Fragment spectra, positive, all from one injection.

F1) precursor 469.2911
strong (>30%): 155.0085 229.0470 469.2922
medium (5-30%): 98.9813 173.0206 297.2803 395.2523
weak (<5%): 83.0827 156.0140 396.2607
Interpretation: Tentative composition C22H46O8P+. Possibly formed in the source. Retention time: 8.2 min.

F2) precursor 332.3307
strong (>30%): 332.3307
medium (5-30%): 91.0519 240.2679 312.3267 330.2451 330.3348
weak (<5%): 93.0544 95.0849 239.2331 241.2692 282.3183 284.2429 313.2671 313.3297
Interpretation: The ion is C23H42N+. This scan alone may not settle the call. Retention time: 8.2 min.

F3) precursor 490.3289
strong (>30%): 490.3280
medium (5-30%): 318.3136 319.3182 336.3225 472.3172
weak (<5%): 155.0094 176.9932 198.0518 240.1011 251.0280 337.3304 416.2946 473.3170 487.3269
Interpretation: Precursor loses H2O to 472.3172. Likely formula C25H48NO6P ([M+H]+, ion C25H49NO6P+). Retention time: 8.3 min.

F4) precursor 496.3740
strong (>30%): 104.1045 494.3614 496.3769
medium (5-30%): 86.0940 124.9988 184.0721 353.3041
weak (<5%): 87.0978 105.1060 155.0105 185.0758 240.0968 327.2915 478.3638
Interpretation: The ion is C25H55NO6P+. Retention time: 8.3 min.

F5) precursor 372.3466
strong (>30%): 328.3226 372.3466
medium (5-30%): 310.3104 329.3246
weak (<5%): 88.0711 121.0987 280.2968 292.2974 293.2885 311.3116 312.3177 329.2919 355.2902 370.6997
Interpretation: The ion is C22H46NO3+. This scan alone may not settle the call. Retention time: 8.3 min.

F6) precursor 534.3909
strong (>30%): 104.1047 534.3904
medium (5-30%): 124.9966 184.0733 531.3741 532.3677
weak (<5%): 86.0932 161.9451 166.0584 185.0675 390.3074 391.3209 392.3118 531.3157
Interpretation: The ion is C28H57NO6P+. This scan alone may not settle the call. Retention time: 8.3 min.

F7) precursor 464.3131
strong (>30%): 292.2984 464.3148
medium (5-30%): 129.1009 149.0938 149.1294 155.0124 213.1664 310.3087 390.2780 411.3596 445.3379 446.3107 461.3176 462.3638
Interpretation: The ion is C23H47NO6P+. This scan alone may not settle the call. Retention time: 8.3 min.

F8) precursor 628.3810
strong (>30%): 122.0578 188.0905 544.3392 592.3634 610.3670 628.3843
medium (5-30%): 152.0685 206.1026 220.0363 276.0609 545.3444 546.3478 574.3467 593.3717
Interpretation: Precursor loses H2O to 610.3670, 3 H2O to 574.3467. Retention time: 8.3 min.

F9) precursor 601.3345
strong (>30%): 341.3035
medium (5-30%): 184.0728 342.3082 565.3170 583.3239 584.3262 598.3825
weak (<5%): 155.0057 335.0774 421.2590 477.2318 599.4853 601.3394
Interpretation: Precursor loses H2O to 583.3239. Likely the lipid LPI 18:0 (C27H53O12P, [M+H]+). This scan alone may not settle the call. Retention time: 8.4 min.

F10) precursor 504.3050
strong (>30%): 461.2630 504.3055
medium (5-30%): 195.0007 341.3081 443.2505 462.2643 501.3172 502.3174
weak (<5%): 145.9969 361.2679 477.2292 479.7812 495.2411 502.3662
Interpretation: Tentatively the lipid LPE 18:0 (C23H48NO7P, [M+Na]+). This scan alone may not settle the call. Retention time: 8.4 min.

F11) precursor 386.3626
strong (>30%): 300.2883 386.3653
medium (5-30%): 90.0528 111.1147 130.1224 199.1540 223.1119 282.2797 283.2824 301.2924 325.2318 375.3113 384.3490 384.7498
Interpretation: Fragments with one fitting formula: 130.1224 C7H16NO+. Candidate ion formulas, none certain: C23H48NO3+, score 0.37. Retention time: 8.4 min.

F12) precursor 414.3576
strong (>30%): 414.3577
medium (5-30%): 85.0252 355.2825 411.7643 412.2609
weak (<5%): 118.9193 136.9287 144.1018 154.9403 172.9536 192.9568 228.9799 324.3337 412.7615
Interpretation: Precursor loses C3H9N to 355.2825. Tentative composition C24H48NO4+. Retention time: 8.4 min.

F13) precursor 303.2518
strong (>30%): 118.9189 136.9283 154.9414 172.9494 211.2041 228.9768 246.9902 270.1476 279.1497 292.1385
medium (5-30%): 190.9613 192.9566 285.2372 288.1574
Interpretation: The ion is C17H35O4+. This scan alone may not settle the call. Much of the strong signal is not assigned to this ion. Retention time: 8.4 min.

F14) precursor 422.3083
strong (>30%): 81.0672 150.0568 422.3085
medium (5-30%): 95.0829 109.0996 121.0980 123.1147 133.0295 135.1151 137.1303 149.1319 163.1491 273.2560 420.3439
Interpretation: Fragments with one fitting formula: 149.1319 C11H17+. Retention time: 8.5 min.

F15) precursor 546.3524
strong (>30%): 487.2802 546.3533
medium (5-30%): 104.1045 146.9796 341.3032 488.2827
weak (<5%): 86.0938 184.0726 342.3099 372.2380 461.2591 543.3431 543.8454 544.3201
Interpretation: Precursor loses C3H9N to 487.2802. Tentatively the lipid LPC 18:0 (C26H54NO7P, [M+Na]+). Retention time: 8.5 min.

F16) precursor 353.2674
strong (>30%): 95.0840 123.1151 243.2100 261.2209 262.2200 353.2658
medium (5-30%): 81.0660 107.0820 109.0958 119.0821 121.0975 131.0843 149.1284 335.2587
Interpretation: Tentatively the lipid MG 18:3 (C21H36O4, [M+H]+). Much of the strong signal is not assigned to this ion. Retention time: 8.5 min.

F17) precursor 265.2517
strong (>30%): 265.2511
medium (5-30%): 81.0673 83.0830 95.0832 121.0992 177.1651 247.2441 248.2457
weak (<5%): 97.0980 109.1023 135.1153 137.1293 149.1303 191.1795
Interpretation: The ion is C18H33O+. Retention time: 8.5 min.

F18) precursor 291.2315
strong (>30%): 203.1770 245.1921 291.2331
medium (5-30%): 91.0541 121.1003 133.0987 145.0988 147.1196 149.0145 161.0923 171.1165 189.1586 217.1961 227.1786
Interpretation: Fragments with one fitting formula: 121.1003 C9H13+, 91.0541 C7H7+. Retention time: 8.6 min.

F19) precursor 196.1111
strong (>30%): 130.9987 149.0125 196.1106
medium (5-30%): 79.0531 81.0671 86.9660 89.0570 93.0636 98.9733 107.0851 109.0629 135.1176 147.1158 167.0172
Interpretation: Tentative composition C14H14N+. Possibly formed in the source. Much of the strong signal is not assigned to this ion. Retention time: 8.6 min.

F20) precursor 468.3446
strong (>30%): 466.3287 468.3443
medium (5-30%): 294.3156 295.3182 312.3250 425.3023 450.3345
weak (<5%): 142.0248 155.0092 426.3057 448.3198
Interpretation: Precursor loses H2O to 450.3345. The ion is C23H51NO6P+. Retention time: 8.6 min.

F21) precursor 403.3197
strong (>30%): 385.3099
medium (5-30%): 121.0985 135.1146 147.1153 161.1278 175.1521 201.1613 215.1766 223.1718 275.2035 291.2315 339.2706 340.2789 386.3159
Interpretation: Precursor loses H2O to 385.3099. The ion is C26H43O3+. This scan alone may not settle the call. Retention time: 8.6 min.

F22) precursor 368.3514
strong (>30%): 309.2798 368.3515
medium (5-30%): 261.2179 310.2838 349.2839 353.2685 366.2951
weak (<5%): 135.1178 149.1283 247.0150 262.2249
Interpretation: Tentative composition C23H46NO2+. Retention time: 8.7 min.

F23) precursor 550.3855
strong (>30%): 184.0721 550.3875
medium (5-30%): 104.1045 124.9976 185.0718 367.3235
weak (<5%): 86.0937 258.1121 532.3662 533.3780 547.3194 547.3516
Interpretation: Tentatively the lipid LPC 20:1 (C28H56NO7P, [M+H]+). This scan alone may not settle the call. Retention time: 8.7 min.

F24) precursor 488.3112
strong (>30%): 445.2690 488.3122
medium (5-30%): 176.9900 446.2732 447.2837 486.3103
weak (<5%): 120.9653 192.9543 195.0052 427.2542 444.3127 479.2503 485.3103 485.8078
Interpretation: Tentatively the lipid LPE O-18:1 (C23H48NO6P, [M+Na]+). This scan alone may not settle the call. Retention time: 8.7 min.

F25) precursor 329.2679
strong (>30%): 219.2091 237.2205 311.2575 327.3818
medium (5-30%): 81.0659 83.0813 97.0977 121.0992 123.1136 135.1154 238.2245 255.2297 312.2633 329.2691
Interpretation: Precursor loses H2O to 311.2575. The ion is C19H37O4+. This scan alone may not settle the call. Retention time: 8.7 min.

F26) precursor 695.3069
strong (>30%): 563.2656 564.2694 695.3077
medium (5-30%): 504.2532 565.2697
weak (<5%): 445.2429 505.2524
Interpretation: Precursor loses C5H8O4 to 563.2656. Tentatively C=Cc1c(C)c2cc3[nH]c(cc4nc(cc5nc(cc1[nH]2)C(C)=C5CCC(=O)OC1OC(CO)C(O)C1O)C(CCC(=O)O)=C4C)c(C)c3C=C or a related isomer (C39H42N4O8, [M+H]+). Retention time: 8.8 min.
Ranked candidates for C39H42N4O8 [M+H]+: 0.41 C=Cc1c(C)c2cc3[nH]c(cc4nc(cc5nc(cc1[nH]2)C(C)=C5CCC(=O)OC1OC(CO)C(O)C1O)C(CCC(=O)O)=C4C)c(C)c3C=C; 0.03 C=CC1=C(C)C2=CC3=NC(=CC4=NC(=CC5=NC(=CC1=N2)C(C)=C5CC)C(C)=C4CCC(=O)O)C(CCC(=O)OC1OCC(O)C(O)C1O)=C3C (in silico); 0.56 something else

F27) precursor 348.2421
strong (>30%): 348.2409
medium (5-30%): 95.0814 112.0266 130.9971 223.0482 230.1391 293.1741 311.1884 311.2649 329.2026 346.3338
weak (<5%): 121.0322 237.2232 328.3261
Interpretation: No confident match or formula. Retention time: 8.8 min.

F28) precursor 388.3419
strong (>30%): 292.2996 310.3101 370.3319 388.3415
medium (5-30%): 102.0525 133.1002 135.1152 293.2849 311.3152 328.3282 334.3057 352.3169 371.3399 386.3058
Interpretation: Precursor loses H2O to 370.3319. Likely formula C22H45NO4 ([M+H]+, ion C22H46NO4+). This scan alone may not settle the call. Retention time: 8.8 min.

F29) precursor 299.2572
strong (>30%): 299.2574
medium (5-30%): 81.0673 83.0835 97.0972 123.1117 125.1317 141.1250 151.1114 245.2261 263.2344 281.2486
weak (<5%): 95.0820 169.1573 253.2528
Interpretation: Precursor loses 3 H2O to 245.2261. The ion is C18H35O3+. This scan alone may not settle the call. Retention time: 8.8 min.

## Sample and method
Source: Mus musculus
Mass spectrometer: maXis
Preparation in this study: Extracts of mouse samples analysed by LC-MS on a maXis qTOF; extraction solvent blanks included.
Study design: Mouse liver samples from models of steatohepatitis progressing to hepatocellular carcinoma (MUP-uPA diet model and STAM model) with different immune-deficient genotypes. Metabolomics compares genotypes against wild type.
Genotype: Iga knockout
Model: MUP-uPA
Study: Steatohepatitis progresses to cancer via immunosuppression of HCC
Tags: HCC, NAFLD, NASH
Repository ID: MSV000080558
